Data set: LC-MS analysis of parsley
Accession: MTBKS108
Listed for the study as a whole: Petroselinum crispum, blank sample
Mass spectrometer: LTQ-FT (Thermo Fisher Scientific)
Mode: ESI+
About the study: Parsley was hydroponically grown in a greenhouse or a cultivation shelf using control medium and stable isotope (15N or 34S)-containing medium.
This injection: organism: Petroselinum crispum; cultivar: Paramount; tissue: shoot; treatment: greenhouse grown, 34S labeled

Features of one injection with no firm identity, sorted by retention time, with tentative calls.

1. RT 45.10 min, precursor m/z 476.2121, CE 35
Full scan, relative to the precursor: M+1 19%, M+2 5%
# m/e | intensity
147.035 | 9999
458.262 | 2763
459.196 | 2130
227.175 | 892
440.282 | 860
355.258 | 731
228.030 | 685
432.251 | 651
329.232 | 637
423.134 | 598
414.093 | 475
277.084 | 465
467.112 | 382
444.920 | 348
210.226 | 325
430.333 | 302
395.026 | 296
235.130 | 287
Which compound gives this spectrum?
Ion formula probably C21H34NO11+. This scan alone may not settle the call. Some main peaks are unassigned, so the spectrum may be mixed.

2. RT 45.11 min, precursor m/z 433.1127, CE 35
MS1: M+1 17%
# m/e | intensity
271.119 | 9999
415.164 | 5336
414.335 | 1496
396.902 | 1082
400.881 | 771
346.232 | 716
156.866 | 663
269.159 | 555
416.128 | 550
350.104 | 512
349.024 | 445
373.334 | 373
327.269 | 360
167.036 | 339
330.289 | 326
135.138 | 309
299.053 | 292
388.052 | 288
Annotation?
Ion formula probably C21H21O10+. This scan alone may not settle the call.

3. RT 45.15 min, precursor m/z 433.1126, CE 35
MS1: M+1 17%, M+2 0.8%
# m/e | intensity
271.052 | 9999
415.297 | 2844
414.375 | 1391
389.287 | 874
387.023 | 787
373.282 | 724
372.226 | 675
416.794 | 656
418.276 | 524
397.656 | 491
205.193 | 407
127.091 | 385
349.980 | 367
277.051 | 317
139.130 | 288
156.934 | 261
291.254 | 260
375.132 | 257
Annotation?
Ion formula probably C21H21O10+. This scan alone may not settle the call. Some main peaks are unassigned, so the spectrum may be mixed.

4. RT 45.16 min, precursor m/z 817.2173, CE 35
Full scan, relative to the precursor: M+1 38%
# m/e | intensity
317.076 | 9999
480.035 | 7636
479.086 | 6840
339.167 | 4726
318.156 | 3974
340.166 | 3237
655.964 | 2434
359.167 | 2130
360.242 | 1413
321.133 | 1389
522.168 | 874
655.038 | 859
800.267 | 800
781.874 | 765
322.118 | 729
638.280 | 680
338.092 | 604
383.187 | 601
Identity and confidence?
Ion formula probably C38H41O20+. This scan alone may not settle the call.

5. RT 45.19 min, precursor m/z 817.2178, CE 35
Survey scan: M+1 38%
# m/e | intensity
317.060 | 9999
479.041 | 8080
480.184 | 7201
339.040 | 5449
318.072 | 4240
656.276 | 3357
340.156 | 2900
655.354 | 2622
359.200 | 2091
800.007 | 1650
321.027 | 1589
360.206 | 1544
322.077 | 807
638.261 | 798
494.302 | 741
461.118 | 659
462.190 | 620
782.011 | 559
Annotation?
Ion formula probably C38H41O20+.

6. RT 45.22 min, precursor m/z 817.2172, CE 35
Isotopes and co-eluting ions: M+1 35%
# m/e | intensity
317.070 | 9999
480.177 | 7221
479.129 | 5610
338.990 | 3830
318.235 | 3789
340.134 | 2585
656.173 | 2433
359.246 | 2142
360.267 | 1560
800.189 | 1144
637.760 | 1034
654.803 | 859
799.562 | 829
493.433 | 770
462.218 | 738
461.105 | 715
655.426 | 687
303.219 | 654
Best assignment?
Ion formula probably C38H41O20+. This scan alone may not settle the call.

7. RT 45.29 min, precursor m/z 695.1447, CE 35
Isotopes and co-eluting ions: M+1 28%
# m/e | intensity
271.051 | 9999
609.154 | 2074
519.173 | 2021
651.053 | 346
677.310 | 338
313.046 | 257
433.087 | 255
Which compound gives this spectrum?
Formula candidates: C24H32N4O18P+, score 0.13.

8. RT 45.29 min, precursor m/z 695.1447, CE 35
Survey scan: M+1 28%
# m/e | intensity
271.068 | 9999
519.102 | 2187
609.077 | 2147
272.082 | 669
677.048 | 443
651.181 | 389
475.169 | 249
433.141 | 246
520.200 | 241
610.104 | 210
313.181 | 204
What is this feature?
Formula candidates: C24H32N4O18P+, score 0.09.

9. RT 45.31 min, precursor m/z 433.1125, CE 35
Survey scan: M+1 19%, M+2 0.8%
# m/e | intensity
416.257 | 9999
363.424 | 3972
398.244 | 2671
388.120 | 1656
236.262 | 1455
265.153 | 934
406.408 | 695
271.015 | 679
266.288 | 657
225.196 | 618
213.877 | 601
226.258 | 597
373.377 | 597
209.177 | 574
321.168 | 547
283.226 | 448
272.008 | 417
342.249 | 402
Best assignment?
Ion formula probably C21H21O10+. Some main peaks are unassigned, so the spectrum may be mixed.

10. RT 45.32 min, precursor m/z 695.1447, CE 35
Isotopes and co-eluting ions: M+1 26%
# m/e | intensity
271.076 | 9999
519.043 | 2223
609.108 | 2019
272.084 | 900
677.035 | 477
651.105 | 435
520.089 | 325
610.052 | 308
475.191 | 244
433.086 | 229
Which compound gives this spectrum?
[M+H]+ of C30H30O19; a weak lead is Apigenin 7-glucuronide-4'-(6''-malonylglucoside), O=C(O)CC(=O)OCC1OC(Oc2ccc(-c3cc(=O)c4c(O)cc(OC5OC(C(=O)O)C(O)C(O)C5O)cc4o3)cc2)C(O)C(O)C1O or something close to it. This scan alone may not settle the call.
Assigned peaks: 271.076 = C19H11O2+; 609.108 = C26H25O17+ (loss of C4H6O2)

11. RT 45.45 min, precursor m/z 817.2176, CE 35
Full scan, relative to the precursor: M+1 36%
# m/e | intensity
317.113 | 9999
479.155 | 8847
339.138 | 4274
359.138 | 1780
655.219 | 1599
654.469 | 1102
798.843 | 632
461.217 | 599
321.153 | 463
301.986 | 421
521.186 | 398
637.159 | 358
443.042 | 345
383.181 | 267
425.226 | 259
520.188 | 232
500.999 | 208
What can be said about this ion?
Ion formula probably C38H41O20+.
Assigned peaks: 321.153 = C14H25O8+; 339.138 = C24H19O2+; 461.217 = C25H33O8+; 479.155 = C23H27O11+

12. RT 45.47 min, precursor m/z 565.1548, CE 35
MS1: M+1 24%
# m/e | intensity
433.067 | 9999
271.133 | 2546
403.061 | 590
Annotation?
Ion formula C26H29O14+; adduct and structure open. This scan alone may not settle the call. Some main peaks are unassigned, so the spectrum may be mixed.

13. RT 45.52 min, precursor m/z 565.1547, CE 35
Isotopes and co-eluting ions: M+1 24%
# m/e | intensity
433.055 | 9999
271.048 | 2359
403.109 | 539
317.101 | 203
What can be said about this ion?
Ion formula C26H29O14+; adduct and structure open. This scan alone may not settle the call.
Ranked candidates for C26H28O14 [M+H]+: Apiin, O=c1cc(-c2ccc(O)cc2)oc2cc(OC3OC(CO)C(O)C(O)C3OC3OCC(O)(CO)C3O)cc(O)c12: 0.30; not listed: 0.70
Assigned peaks: 433.055 = C23H13O9+

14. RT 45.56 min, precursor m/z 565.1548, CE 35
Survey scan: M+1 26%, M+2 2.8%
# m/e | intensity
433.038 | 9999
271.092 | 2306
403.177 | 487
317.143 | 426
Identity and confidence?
Ion formula C26H29O14+; adduct and structure open. This scan alone may not settle the call.

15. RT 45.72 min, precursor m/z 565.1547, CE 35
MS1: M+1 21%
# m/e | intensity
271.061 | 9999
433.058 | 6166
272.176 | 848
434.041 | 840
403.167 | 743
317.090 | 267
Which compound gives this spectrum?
Ion formula probably C26H29O14+.
Ranked candidates for C26H28O14 [M+H]+: Apiin, O=c1cc(-c2ccc(O)cc2)oc2cc(OC3OC(CO)C(O)C(O)C3OC3OCC(O)(CO)C3O)cc(O)c12: 0.30; not listed: 0.70
Assigned peaks: 271.061 = C15H11O5+

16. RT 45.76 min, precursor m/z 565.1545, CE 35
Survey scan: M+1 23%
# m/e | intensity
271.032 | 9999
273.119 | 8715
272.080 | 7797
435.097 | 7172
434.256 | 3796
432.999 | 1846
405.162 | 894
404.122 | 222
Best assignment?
Ion formula probably C26H29O14+. This scan alone may not settle the call. Some main peaks are unassigned, so the spectrum may be mixed.

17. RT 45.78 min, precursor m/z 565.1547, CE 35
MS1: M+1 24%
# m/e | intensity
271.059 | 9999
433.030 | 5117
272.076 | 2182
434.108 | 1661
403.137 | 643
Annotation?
Ion formula C26H29O14+; adduct and structure open. This scan alone may not settle the call.

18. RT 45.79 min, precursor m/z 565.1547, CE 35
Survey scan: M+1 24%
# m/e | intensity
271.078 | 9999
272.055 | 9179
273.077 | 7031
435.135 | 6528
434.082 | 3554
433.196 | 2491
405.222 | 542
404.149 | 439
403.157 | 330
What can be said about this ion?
Ion formula C26H29O14+; adduct and structure open. This scan alone may not settle the call.

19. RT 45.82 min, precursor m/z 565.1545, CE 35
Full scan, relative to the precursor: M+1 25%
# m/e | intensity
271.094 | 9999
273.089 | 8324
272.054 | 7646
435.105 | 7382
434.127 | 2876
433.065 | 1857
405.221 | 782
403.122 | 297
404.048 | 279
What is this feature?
Ion formula C26H29O14+; adduct and structure open. This scan alone may not settle the call.

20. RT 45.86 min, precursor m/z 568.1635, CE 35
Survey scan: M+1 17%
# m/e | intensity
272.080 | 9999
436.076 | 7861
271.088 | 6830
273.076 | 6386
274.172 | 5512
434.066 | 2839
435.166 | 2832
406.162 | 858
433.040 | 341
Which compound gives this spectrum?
Formula candidates: C29H30NO9S+, score 0.15.

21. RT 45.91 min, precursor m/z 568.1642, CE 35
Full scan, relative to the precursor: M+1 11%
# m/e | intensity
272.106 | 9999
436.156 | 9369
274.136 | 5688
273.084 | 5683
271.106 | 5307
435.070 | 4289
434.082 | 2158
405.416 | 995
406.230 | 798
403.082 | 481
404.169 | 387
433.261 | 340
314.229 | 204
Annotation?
Formula candidates: C29H30NO9S+, score 0.37.

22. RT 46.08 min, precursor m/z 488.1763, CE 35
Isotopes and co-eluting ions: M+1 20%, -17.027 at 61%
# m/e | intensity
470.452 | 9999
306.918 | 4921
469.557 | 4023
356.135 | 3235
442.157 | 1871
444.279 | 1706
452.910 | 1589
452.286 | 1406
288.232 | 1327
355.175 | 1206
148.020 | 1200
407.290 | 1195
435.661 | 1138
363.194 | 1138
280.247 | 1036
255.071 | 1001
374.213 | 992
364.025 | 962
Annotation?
Ion formula probably C21H30NO12+. Some main peaks are unassigned, so the spectrum may be mixed.

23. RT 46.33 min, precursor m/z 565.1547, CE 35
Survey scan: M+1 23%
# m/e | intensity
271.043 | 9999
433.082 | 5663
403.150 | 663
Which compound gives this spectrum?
Ion formula C26H29O14+; adduct and structure open. This scan alone may not settle the call.

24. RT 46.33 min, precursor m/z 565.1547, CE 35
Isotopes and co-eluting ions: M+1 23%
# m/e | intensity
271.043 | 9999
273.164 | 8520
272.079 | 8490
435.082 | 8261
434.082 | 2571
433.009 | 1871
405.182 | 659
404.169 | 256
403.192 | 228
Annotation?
Ion formula probably C26H29O14+. This scan alone may not settle the call.

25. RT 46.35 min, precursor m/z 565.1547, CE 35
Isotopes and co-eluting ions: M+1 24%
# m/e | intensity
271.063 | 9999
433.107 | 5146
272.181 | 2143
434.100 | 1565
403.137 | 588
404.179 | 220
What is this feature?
Ion formula probably C26H29O14+. This scan alone may not settle the call.
